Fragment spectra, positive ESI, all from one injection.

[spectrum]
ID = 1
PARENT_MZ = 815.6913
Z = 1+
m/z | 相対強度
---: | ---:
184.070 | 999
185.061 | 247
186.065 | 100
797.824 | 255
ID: Best ion formula, uncertain: C47H94N2O6P+. What was isolated is the M+2 isotope of that ion. Elutes at 23.4 min.

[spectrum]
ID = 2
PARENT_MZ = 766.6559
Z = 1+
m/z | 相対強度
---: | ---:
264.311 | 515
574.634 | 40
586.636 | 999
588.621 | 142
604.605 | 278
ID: Losses from the precursor: C6H10O5 to 604.605. The ion is C46H88NO7+. A better scan would help confirm this. Elutes at 23.5 min.

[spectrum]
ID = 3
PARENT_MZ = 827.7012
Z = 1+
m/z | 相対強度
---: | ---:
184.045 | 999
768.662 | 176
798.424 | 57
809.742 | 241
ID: A weak lead: SM 43:2;O2, C48H95N2O6P, [M+H]+. A better scan would help confirm this. Elutes at 23.6 min.

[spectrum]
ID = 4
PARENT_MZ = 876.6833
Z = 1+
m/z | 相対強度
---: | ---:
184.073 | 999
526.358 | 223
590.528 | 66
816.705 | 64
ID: Best ion formula, uncertain: C50H96NNaO7P+. This ion alone may not settle the call. Elutes at 23.7 min.

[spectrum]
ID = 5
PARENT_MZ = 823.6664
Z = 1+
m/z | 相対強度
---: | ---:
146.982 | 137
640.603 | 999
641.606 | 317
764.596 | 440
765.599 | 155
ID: Ion C46H93N2NaO6P+, likely [M+Na]+ of C46H93N2O6P; structure open. Class: Sphingolipids. Elutes at 23.7 min.

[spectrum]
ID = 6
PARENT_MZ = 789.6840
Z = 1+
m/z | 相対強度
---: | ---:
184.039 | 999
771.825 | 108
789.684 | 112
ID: Best ion formula, uncertain: C45H94N2O6P+. A better scan would help confirm this. Elutes at 23.7 min.

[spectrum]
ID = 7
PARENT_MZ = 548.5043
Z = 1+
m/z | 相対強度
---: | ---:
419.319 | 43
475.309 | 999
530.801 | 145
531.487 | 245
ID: The ion is C35H66NO3+. A better scan would help confirm this. Some main peaks are unassigned, so the spectrum may be mixed. Elutes at 23.5 min.

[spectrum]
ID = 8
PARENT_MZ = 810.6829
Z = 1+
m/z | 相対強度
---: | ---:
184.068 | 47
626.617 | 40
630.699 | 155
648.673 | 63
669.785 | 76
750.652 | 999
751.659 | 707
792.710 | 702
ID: The ion is C48H92NO8+. A better scan would help confirm this. Some main peaks are unassigned, so the spectrum may be mixed. Elutes at 23.6 min.

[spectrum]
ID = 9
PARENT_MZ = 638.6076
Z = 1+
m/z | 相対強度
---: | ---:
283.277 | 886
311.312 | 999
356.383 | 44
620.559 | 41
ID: Best ion formula, uncertain: C40H80NO4+. A better scan would help confirm this. Some main peaks are unassigned, so the spectrum may be mixed. Elutes at 23.8 min.

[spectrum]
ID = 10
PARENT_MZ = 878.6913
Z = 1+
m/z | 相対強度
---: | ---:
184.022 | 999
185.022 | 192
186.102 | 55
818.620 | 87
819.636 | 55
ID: Best ion formula, uncertain: C52H95NO7P+. What was isolated is the M+2 isotope of that ion. Elutes at 23.1 min.

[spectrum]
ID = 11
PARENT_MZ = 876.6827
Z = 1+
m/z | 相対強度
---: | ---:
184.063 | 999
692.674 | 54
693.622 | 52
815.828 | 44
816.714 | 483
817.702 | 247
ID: Best ion formula, uncertain: C52H95NO7P+. A better scan would help confirm this. Elutes at 23.3 min.

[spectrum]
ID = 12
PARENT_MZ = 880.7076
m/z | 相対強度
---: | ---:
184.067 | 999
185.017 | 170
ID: Best ion formula, uncertain: C52H97NO7P+. What was isolated is the M+2 isotope of that ion. Elutes at 23.9 min.

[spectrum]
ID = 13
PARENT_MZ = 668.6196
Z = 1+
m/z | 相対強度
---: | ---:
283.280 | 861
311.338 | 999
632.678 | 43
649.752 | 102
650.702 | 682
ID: Best ion formula, uncertain: C41H82NO5+. A better scan would help confirm this. Some main peaks are unassigned, so the spectrum may be mixed. Elutes at 23.9 min.

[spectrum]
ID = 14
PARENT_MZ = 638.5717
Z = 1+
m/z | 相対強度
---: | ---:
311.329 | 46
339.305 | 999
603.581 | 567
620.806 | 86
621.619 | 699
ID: Best ion formula, uncertain: C39H76NO5+. Some main peaks are unassigned, so the spectrum may be mixed. Elutes at 23.4 min.

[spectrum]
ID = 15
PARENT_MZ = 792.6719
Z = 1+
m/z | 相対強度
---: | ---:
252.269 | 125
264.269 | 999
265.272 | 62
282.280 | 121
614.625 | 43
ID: Fragments: 264.269 C18H34N+, 252.269 C17H34N+. Probably HexCer 42:2;O2, C48H91NO8, as [M+H-H2O]+. Elutes at 23.5 min.

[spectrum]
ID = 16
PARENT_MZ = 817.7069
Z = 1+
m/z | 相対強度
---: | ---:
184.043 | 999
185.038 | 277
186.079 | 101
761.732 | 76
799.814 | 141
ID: Best ion formula, uncertain: C47H96N2O6P+. What was isolated is the M+2 isotope of that ion. Elutes at 23.6 min.

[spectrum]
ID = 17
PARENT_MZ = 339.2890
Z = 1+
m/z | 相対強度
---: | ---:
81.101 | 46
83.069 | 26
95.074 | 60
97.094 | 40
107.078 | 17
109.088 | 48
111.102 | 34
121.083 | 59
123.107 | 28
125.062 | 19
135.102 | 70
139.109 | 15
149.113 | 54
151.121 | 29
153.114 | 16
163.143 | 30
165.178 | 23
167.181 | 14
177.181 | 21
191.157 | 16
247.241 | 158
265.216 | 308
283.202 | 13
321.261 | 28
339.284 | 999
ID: By mass alone: 135.102 C6H15O3+. Elutes at 23.4 min.

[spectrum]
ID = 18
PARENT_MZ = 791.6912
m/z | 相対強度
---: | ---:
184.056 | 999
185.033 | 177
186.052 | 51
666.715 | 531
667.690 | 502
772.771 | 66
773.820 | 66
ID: Best ion formula, uncertain: C45H94N2O6P+. What was isolated is the M+2 isotope of that ion. Elutes at 23.6 min.

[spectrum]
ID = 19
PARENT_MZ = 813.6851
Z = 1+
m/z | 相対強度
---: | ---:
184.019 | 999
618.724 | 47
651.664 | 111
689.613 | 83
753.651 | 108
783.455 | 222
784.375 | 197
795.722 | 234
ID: Best ion formula, uncertain: C47H94N2O6P+. A better scan would help confirm this. Elutes at 23.8 min.

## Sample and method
Acquired on: LTQ Velos ETD
This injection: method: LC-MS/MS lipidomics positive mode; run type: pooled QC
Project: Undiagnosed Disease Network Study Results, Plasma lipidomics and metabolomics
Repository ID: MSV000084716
